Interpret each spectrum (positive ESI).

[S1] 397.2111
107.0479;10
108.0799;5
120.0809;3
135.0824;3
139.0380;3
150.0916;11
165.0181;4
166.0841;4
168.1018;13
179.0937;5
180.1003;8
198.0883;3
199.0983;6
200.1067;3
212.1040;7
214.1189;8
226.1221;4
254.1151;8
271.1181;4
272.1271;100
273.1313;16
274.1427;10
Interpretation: Likely formula C23H28N2O4 ([M+H]+, ion C23H29N2O4+). This scan alone may not settle the call. Elutes at 2.5 min.
Annotated peaks: 107.0479: C7H7O+ | 108.0799: C7H10N+ | 165.0181: C8H5O4+ | 168.1018: C9H14NO2+ | 180.1003: C10H14NO2+ | 226.1221: C15H16NO+ (loss of C8H13NO3) | 254.1151: C16H16NO2+ (loss of C7H13NO2) | 272.1271: C16H18NO3+ (loss of C7H11NO) | 274.1427: C16H20NO3+ (loss of C7H9NO)

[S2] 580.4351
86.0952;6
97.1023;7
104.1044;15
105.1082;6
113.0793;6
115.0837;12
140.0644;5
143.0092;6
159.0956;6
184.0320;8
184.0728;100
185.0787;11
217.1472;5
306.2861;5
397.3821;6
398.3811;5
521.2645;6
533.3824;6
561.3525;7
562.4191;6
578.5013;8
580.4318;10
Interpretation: Likely formula C30H62NO7P ([M+H]+, ion C30H63NO7P+). Class: Glycerophospholipids. Elutes at 6.3 min.
Annotated peaks: 86.0952: C5H12N+ | 143.0092: C2H8O5P+ | 184.0728: C5H15NO4P+ | 397.3821: C29H49+ (loss of CH14NO7P) | 562.4191: C30H61NO6P+ (loss of H2O) | 580.4318: C30H63NO7P+ precursor

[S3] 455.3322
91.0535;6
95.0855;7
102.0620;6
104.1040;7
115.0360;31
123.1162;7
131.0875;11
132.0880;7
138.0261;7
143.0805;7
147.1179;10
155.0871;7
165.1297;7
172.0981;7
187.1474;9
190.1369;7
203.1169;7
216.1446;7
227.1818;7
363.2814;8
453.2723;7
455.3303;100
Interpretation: Best ion formula, uncertain: C24H48NaO6+. This scan alone may not settle the call. Elutes at 4.5 min.

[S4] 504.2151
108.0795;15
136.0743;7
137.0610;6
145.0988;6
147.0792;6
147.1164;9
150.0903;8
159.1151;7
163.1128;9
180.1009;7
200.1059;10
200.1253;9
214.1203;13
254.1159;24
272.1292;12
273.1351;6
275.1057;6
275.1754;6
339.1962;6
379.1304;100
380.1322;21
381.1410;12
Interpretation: Fragments with one fitting formula: 159.1151 C12H15+, 147.1164 C11H15+, 108.0795 C7H10N+. Formula: undetermined. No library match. Elutes at 2.2 min.

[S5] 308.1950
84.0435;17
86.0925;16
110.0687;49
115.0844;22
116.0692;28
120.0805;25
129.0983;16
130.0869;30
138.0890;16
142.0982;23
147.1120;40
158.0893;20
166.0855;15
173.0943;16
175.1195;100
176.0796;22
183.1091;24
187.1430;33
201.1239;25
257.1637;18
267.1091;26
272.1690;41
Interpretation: Fragments with one fitting formula: 147.1120 C6H15N2O2+, 120.0805 C8H10N+, 116.0692 C5H10NO2+, 84.0435 C4H6NO+. Commonly read as 120.0805 (phenylalanine immonium), 84.0435 (glutamate or glutamine fragment), though other structures fit. Formula: undetermined. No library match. Elutes at 1.7 min.

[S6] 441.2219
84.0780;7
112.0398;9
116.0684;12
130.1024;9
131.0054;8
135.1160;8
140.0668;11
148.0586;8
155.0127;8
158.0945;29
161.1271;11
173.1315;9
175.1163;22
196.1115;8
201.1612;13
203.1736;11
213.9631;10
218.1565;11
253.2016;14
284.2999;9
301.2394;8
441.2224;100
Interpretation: Fragments with one fitting formula: 173.1315 C13H17+, 135.1160 C10H15+. Formula: undetermined. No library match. Elutes at 4.1 min.

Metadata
Organism or sample type: Mus musculus
Acquired on: impact
Material: feces
Genotype: ApoE knockout
Project: ApoE-Knockout Mice Hypoxia Antibiotics
